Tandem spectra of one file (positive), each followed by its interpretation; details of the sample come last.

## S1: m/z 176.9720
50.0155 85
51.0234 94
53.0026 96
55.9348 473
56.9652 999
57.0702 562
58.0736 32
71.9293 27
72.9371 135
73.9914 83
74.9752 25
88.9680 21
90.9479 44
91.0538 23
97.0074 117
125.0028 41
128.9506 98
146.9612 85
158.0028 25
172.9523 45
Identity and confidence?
Likely inorganic or metal-containing ion. (p = 0.80). Observed at 3.3 min.

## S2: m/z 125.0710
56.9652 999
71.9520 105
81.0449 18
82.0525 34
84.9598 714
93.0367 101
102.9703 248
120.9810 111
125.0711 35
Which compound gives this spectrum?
Ion formula probably C6H9N2O+. This spectrum alone may not be enough to confirm it. Some main peaks are unassigned, so the spectrum may be mixed. Observed at 3.3 min.

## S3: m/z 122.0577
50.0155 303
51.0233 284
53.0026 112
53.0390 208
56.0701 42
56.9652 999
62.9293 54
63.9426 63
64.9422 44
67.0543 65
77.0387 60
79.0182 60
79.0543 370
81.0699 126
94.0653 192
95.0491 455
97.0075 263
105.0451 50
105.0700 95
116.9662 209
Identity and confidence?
Composition C5H9NNaO+; not identified further. Another ion of the same compound would help confirm this. Some main peaks are unassigned, so the spectrum may be mixed. Observed at 3.3 min.

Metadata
Source: Homo sapiens
Mass spectrometer: Q Exactive
Study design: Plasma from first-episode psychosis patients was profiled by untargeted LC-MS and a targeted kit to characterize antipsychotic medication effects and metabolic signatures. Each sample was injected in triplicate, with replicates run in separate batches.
Clinical group: first episode psychosis
Material: plasma
Study: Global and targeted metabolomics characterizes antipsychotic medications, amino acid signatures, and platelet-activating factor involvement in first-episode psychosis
